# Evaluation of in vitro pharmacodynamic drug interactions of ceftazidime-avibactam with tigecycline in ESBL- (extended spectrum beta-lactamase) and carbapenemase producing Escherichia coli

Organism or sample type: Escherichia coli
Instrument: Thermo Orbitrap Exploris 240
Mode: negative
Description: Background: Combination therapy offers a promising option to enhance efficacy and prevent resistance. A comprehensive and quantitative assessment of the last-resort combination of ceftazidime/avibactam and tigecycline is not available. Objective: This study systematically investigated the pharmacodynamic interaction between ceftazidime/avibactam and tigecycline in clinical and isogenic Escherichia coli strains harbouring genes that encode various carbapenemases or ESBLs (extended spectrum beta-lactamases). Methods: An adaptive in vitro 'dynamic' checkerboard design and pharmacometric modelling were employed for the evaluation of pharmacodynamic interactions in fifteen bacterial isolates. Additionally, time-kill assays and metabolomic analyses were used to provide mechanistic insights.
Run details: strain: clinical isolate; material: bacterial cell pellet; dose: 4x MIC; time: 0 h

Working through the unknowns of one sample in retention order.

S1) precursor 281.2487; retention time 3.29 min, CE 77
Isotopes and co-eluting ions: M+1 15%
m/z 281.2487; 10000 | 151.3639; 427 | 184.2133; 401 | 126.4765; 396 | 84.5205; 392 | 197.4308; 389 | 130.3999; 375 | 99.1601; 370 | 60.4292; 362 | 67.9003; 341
Ion formula C18H33O2-; adduct and structure open. A better scan would help confirm this.

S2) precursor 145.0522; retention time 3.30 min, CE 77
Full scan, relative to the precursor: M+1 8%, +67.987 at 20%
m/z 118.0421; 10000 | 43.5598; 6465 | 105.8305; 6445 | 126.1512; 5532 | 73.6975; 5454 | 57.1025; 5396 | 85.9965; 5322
Ion formula C7H5N4-; adduct and structure open. A better scan would help confirm this. Some main peaks are unassigned, so the spectrum may be mixed.

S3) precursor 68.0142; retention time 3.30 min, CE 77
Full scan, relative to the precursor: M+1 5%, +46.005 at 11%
m/z 68.0143; 10000 <precursor> | 50.0037; 6709 <C3N- (H2O lost)> | 48.0230; 1514 | 59.5187; 1378 | 52.5498; 1279
Likely formula C3H3NO ([M-H]-, ion C3H2NO-).
